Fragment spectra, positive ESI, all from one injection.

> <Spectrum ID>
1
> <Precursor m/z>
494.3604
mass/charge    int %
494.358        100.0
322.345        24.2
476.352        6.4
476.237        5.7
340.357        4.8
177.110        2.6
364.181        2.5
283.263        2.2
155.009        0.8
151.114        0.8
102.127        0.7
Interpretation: Likely the lipid LPE O-20:1 (C25H52NO6P, [M+H]+). RT = 3.9 min.
Peaks:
  m/z 494.358 C25H53NO6P+ (precursor)
  m/z 476.352 C25H51NO5P+ loss of H2O
  m/z 340.357 C22H46NO+ loss of C3H7O5P
  m/z 322.345 C22H44N+ loss of C3H9O6P
  m/z 283.263 C18H35O2+

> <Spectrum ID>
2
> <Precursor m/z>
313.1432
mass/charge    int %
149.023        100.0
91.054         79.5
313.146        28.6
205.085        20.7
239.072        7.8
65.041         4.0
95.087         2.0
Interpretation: [M+H]+ of C19H20O4; a weak lead is Benzyl butyl phthalate, CCCCOC(=O)c1ccccc1C(=O)OCc1ccccc1 or something close to it. RT = 4.0 min.
Candidates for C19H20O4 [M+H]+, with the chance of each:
  0.58 Benzyl butyl phthalate, CCCCOC(=O)c1ccccc1C(=O)OCc1ccccc1
  0.42 not listed
Peaks:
  m/z 313.146 C19H21O4+ (precursor)
  m/z 205.085 C12H13O3+ loss of C7H8O
  m/z 149.023 C8H5O3+ loss of C11H16O
  m/z 91.054 C7H7+

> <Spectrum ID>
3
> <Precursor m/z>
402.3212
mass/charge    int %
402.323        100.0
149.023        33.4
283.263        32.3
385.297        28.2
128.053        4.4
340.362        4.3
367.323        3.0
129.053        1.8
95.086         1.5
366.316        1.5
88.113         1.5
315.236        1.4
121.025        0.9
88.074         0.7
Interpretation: Best ion formula, uncertain: C22H44NO5+. This ion alone may not settle the call. RT = 4.0 min.
Peaks:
  m/z 402.323 C22H44NO5+ (precursor)
  m/z 385.297 C22H41O5+ loss of NH3
  m/z 283.263 C18H35O2+ loss of C4H9NO3
  m/z 95.086 C7H11+

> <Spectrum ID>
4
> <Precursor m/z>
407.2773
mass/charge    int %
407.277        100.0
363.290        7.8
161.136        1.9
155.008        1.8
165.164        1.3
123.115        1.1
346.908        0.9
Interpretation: Best ion formula, uncertain: C22H40NaO5+. This scan alone may not settle the call. RT = 4.0 min

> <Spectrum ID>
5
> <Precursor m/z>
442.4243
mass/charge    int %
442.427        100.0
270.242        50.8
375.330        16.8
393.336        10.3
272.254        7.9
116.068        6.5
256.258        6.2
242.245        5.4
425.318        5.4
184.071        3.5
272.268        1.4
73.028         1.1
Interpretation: Best ion formula, uncertain: C27H56NO3+. This scan alone may not settle the call. RT = 4.0 min

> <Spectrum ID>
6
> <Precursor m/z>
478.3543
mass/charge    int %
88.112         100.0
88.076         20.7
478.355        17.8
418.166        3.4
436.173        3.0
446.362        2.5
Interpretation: Best ion formula, uncertain: C26H49NNaO5+. This ion alone may not settle the call. RT = 4.0 min.
Peaks:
  m/z 478.355 C26H49NNaO5+ (precursor)
  m/z 88.112 C5H14N+
  m/z 88.076 C4H10NO+

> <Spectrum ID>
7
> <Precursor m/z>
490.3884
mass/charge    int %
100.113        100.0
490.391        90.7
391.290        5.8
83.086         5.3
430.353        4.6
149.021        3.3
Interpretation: Likely formula C30H51NO4 ([M+H]+, ion C30H52NO4+). RT = 4.0 min.
Peaks:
  m/z 490.391 C30H52NO4+ (precursor)
  m/z 100.113 C6H14N+
  m/z 83.086 C6H11+

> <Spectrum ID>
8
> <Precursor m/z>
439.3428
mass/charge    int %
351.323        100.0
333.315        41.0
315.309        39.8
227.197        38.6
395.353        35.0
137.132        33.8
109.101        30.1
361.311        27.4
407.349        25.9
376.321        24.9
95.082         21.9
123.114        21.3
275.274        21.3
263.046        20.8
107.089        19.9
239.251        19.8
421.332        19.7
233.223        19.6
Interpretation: Losses from the precursor: H2O to 421.332, CO2 to 395.353. Small ions: 137.132 C10H17+. No confident formula. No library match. RT = 4.0 min

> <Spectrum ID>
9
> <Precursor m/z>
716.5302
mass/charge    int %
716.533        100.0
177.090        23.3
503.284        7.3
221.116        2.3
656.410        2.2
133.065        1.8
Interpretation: Formula candidates: C39H74NO10+ (88% of fragment height). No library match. RT = 4.1 min

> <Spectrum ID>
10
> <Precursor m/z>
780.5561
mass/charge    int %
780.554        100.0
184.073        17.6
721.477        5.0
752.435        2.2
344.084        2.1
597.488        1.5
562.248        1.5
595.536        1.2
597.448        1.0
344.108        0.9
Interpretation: Likely formula C44H78NO8P ([M+H]+, ion C44H79NO8P+). Likely class: Glycerophospholipids. RT = 4.1 min.
Peaks:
  m/z 780.554 C44H79NO8P+ (precursor)
  m/z 721.477 C41H70O8P+ loss of C3H9N
  m/z 184.073 C5H15NO4P+

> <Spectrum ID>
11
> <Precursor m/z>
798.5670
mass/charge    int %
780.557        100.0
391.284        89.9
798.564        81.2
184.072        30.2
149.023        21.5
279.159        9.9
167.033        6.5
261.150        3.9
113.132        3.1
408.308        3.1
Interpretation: Likely formula C44H80NO9P ([M+H]+, ion C44H81NO9P+). Likely class: Glycerophospholipids. This scan alone may not settle the call. RT = 4.1 min.
Peaks:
  m/z 798.564 C44H81NO9P+ (precursor)
  m/z 780.557 C44H79NO8P+ loss of H2O
  m/z 391.284 C24H39O4+
  m/z 279.159 C16H23O4+
  m/z 184.072 C5H15NO4P+
  m/z 167.033 C8H7O4+
  m/z 149.023 C8H5O3+

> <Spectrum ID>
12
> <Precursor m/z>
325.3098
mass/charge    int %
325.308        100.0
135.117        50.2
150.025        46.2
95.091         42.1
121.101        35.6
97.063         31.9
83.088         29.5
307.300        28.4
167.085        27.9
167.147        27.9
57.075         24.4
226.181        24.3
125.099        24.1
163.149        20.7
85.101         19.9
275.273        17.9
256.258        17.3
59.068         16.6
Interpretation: Likely formula C21H40O2 ([M+H]+, ion C21H41O2+). RT = 4.1 min

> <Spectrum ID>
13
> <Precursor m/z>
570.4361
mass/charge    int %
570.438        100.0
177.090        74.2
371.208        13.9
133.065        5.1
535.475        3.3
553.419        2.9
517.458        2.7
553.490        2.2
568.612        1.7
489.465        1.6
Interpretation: Formula candidates: C32H60NO7+ (56% of fragment height). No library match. RT = 4.1 min

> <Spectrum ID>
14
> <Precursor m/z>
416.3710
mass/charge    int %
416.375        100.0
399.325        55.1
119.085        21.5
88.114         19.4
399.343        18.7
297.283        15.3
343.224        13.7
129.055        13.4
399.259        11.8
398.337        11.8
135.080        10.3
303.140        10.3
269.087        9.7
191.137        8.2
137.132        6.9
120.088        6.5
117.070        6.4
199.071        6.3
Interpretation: Best ion formula, uncertain: C24H50NO4+. This scan alone may not settle the call. RT = 4.3 min

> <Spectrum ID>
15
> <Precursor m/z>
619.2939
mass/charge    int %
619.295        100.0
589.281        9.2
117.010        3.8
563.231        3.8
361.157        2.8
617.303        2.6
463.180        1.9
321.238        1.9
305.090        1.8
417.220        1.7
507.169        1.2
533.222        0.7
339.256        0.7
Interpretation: Losses from the precursor: CH2O to 589.281, C4H8 to 563.231. No confident formula. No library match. RT = 4.3 min

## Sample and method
Preparation in this study: Serum lipid extraction.
This injection: method: LC-QTOF positive mode; run type: pooled QC
Title: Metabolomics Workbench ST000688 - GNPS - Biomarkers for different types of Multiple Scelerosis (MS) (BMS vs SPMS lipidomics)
Tags: Metabolomics Workbench, ST000688, MS analysis
